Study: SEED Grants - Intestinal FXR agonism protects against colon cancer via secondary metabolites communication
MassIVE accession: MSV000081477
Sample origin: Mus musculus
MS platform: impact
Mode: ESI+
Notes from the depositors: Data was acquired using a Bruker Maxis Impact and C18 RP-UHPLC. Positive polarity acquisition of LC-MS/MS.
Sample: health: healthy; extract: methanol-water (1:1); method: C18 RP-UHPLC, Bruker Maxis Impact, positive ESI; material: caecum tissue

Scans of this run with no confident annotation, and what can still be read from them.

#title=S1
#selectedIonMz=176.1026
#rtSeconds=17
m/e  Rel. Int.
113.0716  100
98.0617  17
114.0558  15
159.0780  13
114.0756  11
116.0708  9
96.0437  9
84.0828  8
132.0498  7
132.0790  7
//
Likely Citrulline, NC(=O)NCCCC(N)C(=O)O (C6H13N3O3, [M+H]+). Confidence 0.76.
Possible structures for C6H13N3O3 [M+H]+ (probability): Citrulline, NC(=O)NCCCC(N)C(=O)O, p=76%; other, p=24%
Peak assignments: m/z 96.0437 C5H6NO+; m/z 113.0716 C5H9N2O+; m/z 114.0558 C5H8NO2+; m/z 116.0708 C5H10NO2+ (piece *CCCC(N)C(=O)O)

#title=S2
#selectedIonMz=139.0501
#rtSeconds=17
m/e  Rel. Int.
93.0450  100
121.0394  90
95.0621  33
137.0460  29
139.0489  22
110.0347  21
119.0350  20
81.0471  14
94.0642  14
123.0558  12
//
Likely Urocanic acid, O=C(O)C=Cc1cnc[nH]1 (C6H6N2O2, [M+H]+). Confidence 0.82.
Possible structures for C6H6N2O2 [M+H]+ (probability): Urocanic acid, O=C(O)C=Cc1cnc[nH]1, p=82%; 2-(1H-pyrimidin-6-ylidene)acetic acid, O=C(O)C=C1C=CN=CN1, p=6%; other, p=12%
Peak assignments: m/z 93.0450 C5H5N2+; m/z 121.0394 C6H5N2O+

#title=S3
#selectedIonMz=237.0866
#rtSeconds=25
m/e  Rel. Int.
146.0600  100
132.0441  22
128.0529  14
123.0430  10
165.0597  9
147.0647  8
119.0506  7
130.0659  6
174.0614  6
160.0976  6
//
Best ion formula, uncertain: C11H13N2O4+. Confidence 0.55.
Peak assignments: m/z 119.0506 C8H7O+; m/z 123.0430 C7H7O2+; m/z 130.0659 C9H8N+; m/z 132.0441 C8H6NO+; m/z 146.0600 C9H8NO+

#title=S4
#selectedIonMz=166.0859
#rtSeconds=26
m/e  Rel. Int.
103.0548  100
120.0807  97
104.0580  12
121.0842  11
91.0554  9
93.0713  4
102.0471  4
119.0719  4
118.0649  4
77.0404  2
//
Tentatively Phenylalanine, NC(Cc1ccccc1)C(=O)O or a related isomer (C9H11NO2, [M+H]+). Confidence 0.54.
Possible structures for C9H11NO2 [M+H]+ (probability): Phenylalanine, NC(Cc1ccccc1)C(=O)O, p=36%; other, p=64%
Peak assignments: m/z 91.0554 C7H7+; m/z 93.0713 C7H9+; m/z 103.0548 C8H7+; m/z 120.0807 C8H10N+

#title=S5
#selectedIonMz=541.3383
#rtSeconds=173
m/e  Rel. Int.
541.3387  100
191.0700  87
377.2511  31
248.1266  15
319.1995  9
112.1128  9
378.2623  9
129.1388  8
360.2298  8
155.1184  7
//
Ion C30H45N4O5+, likely [M+H]+ of C30H44N4O5; structure open. Confidence 0.85.
Peak assignments: m/z 112.1128 C7H14N+; m/z 129.1388 C7H17N2+; m/z 155.1184 C8H15N2O+; m/z 191.0700 C11H11O3+; m/z 248.1266 C14H18NO3+; m/z 377.2511 C20H33N4O3+; m/z 378.2623 C22H36NO4+; m/z 541.3387 precursor

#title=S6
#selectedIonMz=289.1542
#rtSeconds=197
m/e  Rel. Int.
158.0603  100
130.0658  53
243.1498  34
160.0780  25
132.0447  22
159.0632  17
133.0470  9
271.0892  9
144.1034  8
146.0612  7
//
Ion C16H21N2O3+, likely [M+H]+ of C16H20N2O3; structure open. This scan alone may not settle the call. Confidence 0.77.
Peak assignments: m/z 130.0658 C9H8N+; m/z 132.0447 C8H6NO+; m/z 146.0612 C9H8NO+; m/z 158.0603 C10H8NO+; m/z 243.1498 C15H19N2O+

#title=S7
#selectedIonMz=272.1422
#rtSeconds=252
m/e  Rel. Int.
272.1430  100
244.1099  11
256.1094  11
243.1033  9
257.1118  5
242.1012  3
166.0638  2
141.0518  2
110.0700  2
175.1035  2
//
Ion C20H18N+, likely [M+H]+ of C20H17N; structure open. This scan alone may not settle the call. Confidence 0.80.
Peak assignments: m/z 166.0638 C12H8N+; m/z 244.1099 C18H14N+; m/z 256.1094 C19H14N+; m/z 272.1430 precursor

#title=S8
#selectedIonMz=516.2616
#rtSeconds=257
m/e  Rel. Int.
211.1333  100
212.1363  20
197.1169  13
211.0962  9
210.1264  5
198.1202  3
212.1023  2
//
Best ion formula, uncertain: C28H38NO8+. This scan alone may not settle the call. Confidence 0.61.
Peak assignments: m/z 197.1169 C11H17O3+; m/z 210.1264 C15H16N+; m/z 211.0962 C11H15O4+; m/z 211.1333 C12H19O3+

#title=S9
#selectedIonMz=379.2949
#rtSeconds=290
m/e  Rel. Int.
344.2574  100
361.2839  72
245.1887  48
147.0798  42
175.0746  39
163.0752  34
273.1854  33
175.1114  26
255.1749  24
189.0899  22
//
Best ion formula, uncertain: C22H39N2O3+. This scan alone may not settle the call. Confidence 0.77.
Peak assignments: m/z 147.0798 C10H11O+; m/z 163.0752 C10H11O2+; m/z 175.0746 C11H11O2+; m/z 175.1114 C12H15O+; m/z 189.0899 C12H13O2+; m/z 245.1887 C17H25O+; m/z 344.2574 C22H34NO2+; m/z 361.2839 C22H37N2O2+

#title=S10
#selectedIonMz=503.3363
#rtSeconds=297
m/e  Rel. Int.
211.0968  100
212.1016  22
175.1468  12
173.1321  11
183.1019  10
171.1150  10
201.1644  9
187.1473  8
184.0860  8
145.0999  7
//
Best ion formula, uncertain: C30H47O6+. Confidence 0.86.
Peak assignments: m/z 145.0999 C11H13+; m/z 171.1150 C13H15+; m/z 173.1321 C13H17+; m/z 175.1468 C13H19+; m/z 183.1019 C10H15O3+; m/z 187.1473 C14H19+; m/z 201.1644 C15H21+; m/z 211.0968 C11H15O4+

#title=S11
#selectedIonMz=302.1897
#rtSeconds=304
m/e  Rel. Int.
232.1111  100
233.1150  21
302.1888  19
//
Best ion formula, uncertain: C22H24N+. Confidence 0.78.
Possible structures for C22H24N [M]+ (probability): CCCCC[n+]1ccc(-c2ccccc2)cc1-c1ccccc1 (in silico), p=11%; other, p=89%
Peak assignments: m/z 232.1111 C17H14N+; m/z 302.1888 precursor

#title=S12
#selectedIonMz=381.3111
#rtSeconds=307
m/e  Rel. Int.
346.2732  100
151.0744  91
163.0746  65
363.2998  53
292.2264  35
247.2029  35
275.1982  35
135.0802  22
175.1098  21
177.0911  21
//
Best ion formula, uncertain: C22H41N2O3+. Confidence 0.55.
Peak assignments: m/z 135.0802 C9H11O+; m/z 151.0744 C9H11O2+; m/z 163.0746 C10H11O2+; m/z 175.1098 C12H15O+; m/z 177.0911 C11H13O2+; m/z 292.2264 C18H30NO2+; m/z 346.2732 C22H36NO2+; m/z 363.2998 C22H39N2O2+

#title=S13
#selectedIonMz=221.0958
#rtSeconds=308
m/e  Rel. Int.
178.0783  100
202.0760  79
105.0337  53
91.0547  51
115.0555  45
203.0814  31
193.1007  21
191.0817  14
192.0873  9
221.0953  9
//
Ion C16H13O+, likely [M+H]+ of C16H12O; structure open. Confidence 0.89.
Possible structures for C16H12O [M+H]+ (probability): 2,5-diphenylfuran, c1ccc(-c2ccc(-c3ccccc3)o2)cc1, p=16%; 3-benzylidene-1H-inden-2-one, O=C1Cc2ccccc2C1=Cc1ccccc1, p=9%; 1,2-dihydrocyclobuta[l]phenanthren-1-ol, OC1Cc2c1c1ccccc1c1ccccc21, p=4%; 2,3-diphenylcyclobut-2-en-1-one, O=C1CC(c2ccccc2)=C1c1ccccc1, p=3%; other, p=68%
Peak assignments: m/z 91.0547 C7H7+; m/z 105.0337 C7H5O+; m/z 115.0555 C9H7+; m/z 193.1007 C15H13+; m/z 221.0953 precursor

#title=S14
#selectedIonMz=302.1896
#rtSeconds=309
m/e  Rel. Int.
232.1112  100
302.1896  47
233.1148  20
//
Best ion formula, uncertain: C22H24N+. Confidence 0.78.
Possible structures for C22H24N [M]+ (probability): CCCCC[n+]1ccc(-c2ccccc2)cc1-c1ccccc1 (in silico), p=11%; other, p=89%
Peak assignments: m/z 232.1112 C17H14N+; m/z 302.1896 precursor

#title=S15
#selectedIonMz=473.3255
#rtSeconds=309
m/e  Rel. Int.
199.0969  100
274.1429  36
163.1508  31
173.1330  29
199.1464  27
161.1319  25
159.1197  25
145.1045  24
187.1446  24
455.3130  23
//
Best ion formula, uncertain: C29H45O5+. Confidence 0.67.
Peak assignments: m/z 161.1319 C12H17+; m/z 173.1330 C13H17+; m/z 199.0969 C10H15O4+; m/z 199.1464 C15H19+; m/z 455.3130 C29H43O4+

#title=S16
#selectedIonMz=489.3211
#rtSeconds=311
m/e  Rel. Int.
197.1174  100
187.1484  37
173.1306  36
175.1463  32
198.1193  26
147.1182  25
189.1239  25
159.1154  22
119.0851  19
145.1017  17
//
Best ion formula, uncertain: C29H45O6+. This scan alone may not settle the call. Confidence 0.89.
Peak assignments: m/z 119.0851 C9H11+; m/z 145.1017 C11H13+; m/z 147.1182 C11H15+; m/z 159.1154 C12H15+; m/z 173.1306 C13H17+; m/z 175.1463 C13H19+; m/z 187.1484 C14H19+; m/z 197.1174 C11H17O3+

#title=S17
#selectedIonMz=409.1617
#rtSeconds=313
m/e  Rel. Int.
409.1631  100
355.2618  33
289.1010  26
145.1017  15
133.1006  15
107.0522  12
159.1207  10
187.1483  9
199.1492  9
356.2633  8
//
Best ion formula, uncertain: C22H26NaO6+. This scan alone may not settle the call.

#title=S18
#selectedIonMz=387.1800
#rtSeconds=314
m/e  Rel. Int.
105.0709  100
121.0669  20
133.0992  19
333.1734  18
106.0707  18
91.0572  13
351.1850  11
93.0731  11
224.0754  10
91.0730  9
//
Tentatively Cc1ccc(C2OC3COC(c4ccc(C)cc4)OC3C(C(O)CO)O2)cc1 or a related isomer (C22H26O6, [M+H]+). Confidence 0.50.
Possible structures for C22H26O6 [M+H]+ (probability): Cc1ccc(C2OC3COC(c4ccc(C)cc4)OC3C(C(O)CO)O2)cc1, p=40%; Cc1cccc(C2OC3COC(c4cccc(C)c4)OC3C(C(O)CO)O2)c1, p=11%; Cc1ccc(C2OC3COC(c4ccccc4C)OC3C(C(O)CO)O2)cc1, p=9%; Cc1ccccc1C1OC2COC(c3ccccc3C)OC2C(C(O)CO)O1, p=3%; other, p=37%
Peak assignments: m/z 105.0709 C8H9+; m/z 133.0992 C10H13+

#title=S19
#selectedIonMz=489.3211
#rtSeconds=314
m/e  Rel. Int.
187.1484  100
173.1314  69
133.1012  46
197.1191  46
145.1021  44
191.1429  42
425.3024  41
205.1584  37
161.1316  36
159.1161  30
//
Ion C29H45O6+, likely [M+H]+ of C29H44O6; structure open. Confidence 0.84.
Possible structures for C29H44O6 [M+H]+ (probability): CC1(C)CCC2(C(=O)O)CCC3=C(CCC4C3(C)CCC3C4(C)CC(O)C(O)C3(C)C(=O)O)C2C1, p=14%; other, p=86%
Peak assignments: m/z 133.1012 C10H13+; m/z 145.1021 C11H13+; m/z 159.1161 C12H15+; m/z 161.1316 C12H17+; m/z 173.1314 C13H17+; m/z 187.1484 C14H19+; m/z 191.1429 C13H19O+; m/z 205.1584 C14H21O+; m/z 425.3024 C28H41O3+

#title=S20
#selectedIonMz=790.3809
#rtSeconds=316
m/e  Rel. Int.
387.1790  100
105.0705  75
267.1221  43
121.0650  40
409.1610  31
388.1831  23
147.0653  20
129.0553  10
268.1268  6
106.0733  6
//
Best ion formula, uncertain: C44H56NO12+. This ion alone may not settle the call. Confidence 0.60.
Peak assignments: m/z 105.0705 C8H9+; m/z 121.0650 C8H9O+; m/z 129.0553 C6H9O3+; m/z 147.0653 C6H11O4+; m/z 267.1221 C14H19O5+; m/z 387.1790 C22H27O6+

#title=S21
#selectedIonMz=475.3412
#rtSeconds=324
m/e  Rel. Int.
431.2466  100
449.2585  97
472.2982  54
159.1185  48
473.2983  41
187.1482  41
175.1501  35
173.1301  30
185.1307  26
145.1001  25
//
The ion is C29H47O5+. This scan alone may not settle the call. Much of the strong signal is not assigned to this ion.

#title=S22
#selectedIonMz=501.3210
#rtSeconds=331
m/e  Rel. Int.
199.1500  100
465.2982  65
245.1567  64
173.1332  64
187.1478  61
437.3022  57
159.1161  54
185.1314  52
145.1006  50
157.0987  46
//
The ion is C30H45O6+. Confidence 1.00.
Peak assignments: m/z 145.1006 C11H13+; m/z 159.1161 C12H15+; m/z 173.1332 C13H17+; m/z 185.1314 C14H17+; m/z 187.1478 C14H19+; m/z 437.3022 C29H41O3+; m/z 465.2982 C30H41O4+

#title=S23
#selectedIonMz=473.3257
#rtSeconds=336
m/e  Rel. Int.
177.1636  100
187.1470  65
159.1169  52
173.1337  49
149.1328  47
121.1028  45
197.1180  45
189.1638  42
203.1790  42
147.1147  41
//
Ion C29H45O5+, likely [M+H]+ of C29H44O5; structure open. Confidence 0.88.
Peak assignments: m/z 147.1147 C11H15+; m/z 149.1328 C11H17+; m/z 159.1169 C12H15+; m/z 173.1337 C13H17+; m/z 177.1636 C13H21+; m/z 187.1470 C14H19+; m/z 189.1638 C14H21+; m/z 197.1180 C11H17O3+; m/z 203.1790 C15H23+

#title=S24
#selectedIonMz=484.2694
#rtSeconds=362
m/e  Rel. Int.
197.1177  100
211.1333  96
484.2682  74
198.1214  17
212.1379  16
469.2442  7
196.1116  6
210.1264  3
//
Best ion formula, uncertain: C21H43NO9P+. This scan alone may not settle the call. Confidence 0.74.
Peak assignments: m/z 196.1116 C14H14N+; m/z 197.1177 C11H17O3+; m/z 211.1333 C12H19O3+; m/z 484.2682 precursor

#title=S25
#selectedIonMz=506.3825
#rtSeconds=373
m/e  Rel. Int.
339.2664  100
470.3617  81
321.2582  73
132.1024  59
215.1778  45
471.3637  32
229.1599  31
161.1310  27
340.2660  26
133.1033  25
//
The ion is C30H52NO5+. Confidence 1.00.
Peak assignments: m/z 132.1024 C6H14NO2+; m/z 161.1310 C12H17+; m/z 215.1778 C16H23+; m/z 229.1599 C16H21O+; m/z 470.3617 C30H48NO3+

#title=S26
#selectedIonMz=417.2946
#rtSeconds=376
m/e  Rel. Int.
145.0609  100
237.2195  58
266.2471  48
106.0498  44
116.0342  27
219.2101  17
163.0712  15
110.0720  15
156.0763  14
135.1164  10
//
Ion C21H41N2O6+, likely [M+H]+ of C21H40N2O6; structure open. Confidence 0.88.
Possible structures for C21H40N2O6 [M+H]+ (probability): CCCCCCCCCCCCCC(O)CC(=O)NCC(=O)NC(CO)C(=O)O (in silico), p=17%; CC(C)CCCCCCCCCCC(O)CC(=O)NCC(=O)NC(CO)C(=O)O (in silico), p=5%; other, p=78%
Peak assignments: m/z 106.0498 C3H8NO3+; m/z 116.0342 C4H6NO3+; m/z 135.1164 C10H15+; m/z 145.0609 C5H9N2O3+; m/z 163.0712 C5H11N2O4+; m/z 219.2101 C16H27+; m/z 237.2195 C16H29O+; m/z 266.2471 C17H32NO+

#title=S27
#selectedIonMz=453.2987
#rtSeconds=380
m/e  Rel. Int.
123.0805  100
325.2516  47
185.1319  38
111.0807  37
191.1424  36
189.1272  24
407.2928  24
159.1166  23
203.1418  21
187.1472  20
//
Ion C29H41O4+, likely [M+H]+ of C29H40O4; structure open. Confidence 0.84.
Peak assignments: m/z 111.0807 C7H11O+; m/z 123.0805 C8H11O+; m/z 159.1166 C12H15+; m/z 185.1319 C14H17+; m/z 187.1472 C14H19+; m/z 189.1272 C13H17O+; m/z 191.1424 C13H19O+; m/z 203.1418 C14H19O+; m/z 325.2516 C23H33O+; m/z 407.2928 C28H39O2+

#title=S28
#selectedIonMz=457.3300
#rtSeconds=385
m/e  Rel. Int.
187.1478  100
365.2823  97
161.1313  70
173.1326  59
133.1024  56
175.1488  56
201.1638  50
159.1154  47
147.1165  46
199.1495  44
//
Ion C29H45O4+, likely [M+H]+ of C29H44O4; structure open. Confidence 0.70.
Peak assignments: m/z 133.1024 C10H13+; m/z 147.1165 C11H15+; m/z 159.1154 C12H15+; m/z 161.1313 C12H17+; m/z 173.1326 C13H17+; m/z 175.1488 C13H19+; m/z 187.1478 C14H19+; m/z 199.1495 C15H19+; m/z 201.1638 C15H21+; m/z 365.2823 C26H37O+

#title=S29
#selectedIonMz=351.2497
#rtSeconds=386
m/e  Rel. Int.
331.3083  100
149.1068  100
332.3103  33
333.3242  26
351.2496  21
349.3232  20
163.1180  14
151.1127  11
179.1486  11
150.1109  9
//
The ion is C19H36NaO4+. This ion alone may not settle the call. Much of the strong signal is not assigned to this ion.

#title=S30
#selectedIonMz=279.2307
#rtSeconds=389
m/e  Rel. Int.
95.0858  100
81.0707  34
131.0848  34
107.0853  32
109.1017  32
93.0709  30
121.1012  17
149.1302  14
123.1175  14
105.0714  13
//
Probably FA 18:3, C18H30O2, as [M+H]+. Confidence 0.80.
Peak assignments: m/z 81.0707 C6H9+; m/z 93.0709 C7H9+; m/z 95.0858 C7H11+; m/z 105.0714 C8H9+; m/z 107.0853 C8H11+; m/z 109.1017 C8H13+; m/z 121.1012 C9H13+; m/z 123.1175 C9H15+; m/z 131.0848 C10H11+

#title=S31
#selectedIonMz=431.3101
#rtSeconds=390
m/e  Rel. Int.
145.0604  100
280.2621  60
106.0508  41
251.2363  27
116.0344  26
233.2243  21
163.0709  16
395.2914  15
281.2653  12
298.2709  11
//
Tentatively N-3-hydroxy-13-methyl-hexadecanoyl glycyl-serine, CC(C)CCCCCCCCCCCC(O)CC(=O)NCC(=O)NC(CO)C(=O)O or a related isomer (C22H42N2O6, [M+H]+). Confidence 0.64.
Possible structures for C22H42N2O6 [M+H]+ (probability): N-3-hydroxy-13-methyl-hexadecanoyl glycyl-serine, CC(C)CCCCCCCCCCCC(O)CC(=O)NCC(=O)NC(CO)C(=O)O, p=64%; CCCCCCCCCCCCCCC(O)CC(=O)NCC(=O)NC(CO)C(=O)O (in silico), p=4%; other, p=32%
Peak assignments: m/z 106.0508 C3H8NO3+; m/z 116.0344 C4H6NO3+; m/z 145.0604 C5H9N2O3+; m/z 163.0709 C5H11N2O4+; m/z 251.2363 C17H31O+; m/z 280.2621 C18H34NO+; m/z 298.2709 C18H36NO2+; m/z 395.2914 C22H39N2O4+

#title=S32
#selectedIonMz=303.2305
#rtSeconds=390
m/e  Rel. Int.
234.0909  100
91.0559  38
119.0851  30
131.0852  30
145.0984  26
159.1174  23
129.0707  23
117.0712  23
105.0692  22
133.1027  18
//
The ion is C20H31O2+. Much of the strong signal is not assigned to this ion.

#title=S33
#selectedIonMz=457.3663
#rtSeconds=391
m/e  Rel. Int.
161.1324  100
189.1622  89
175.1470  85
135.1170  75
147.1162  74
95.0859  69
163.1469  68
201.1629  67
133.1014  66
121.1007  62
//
The ion is C30H49O3+. This scan alone may not settle the call. Confidence 0.98.
Possible structures for C30H48O3 [M+H]+ (probability): Soyasapogenol E, CC1(C)CC(=O)C2(C)CCC3(C)C(=CCC4C5(C)CCC(O)C(C)(CO)C5CCC43C)C2C1, p=6%; CC12COC(C1)C1(C)CCC3(C)C(=CCC4C5(C)CCC(O)C(C)(CO)C5CCC43C)C1C2, p=4%; CC1C(=O)CCC2C1(C)CCC1C2(C)CCC2(C)C3CC(C)(CO)CCC3(C=O)CCC12C, p=3%; other, p=87%
Peak assignments: m/z 95.0859 C7H11+; m/z 121.1007 C9H13+; m/z 133.1014 C10H13+; m/z 135.1170 C10H15+; m/z 147.1162 C11H15+; m/z 161.1324 C12H17+; m/z 163.1469 C12H19+; m/z 175.1470 C13H19+; m/z 189.1622 C14H21+; m/z 201.1629 C15H21+

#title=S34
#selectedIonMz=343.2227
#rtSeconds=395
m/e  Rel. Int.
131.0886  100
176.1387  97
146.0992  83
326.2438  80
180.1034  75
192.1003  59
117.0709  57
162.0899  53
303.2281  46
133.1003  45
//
No annotation.
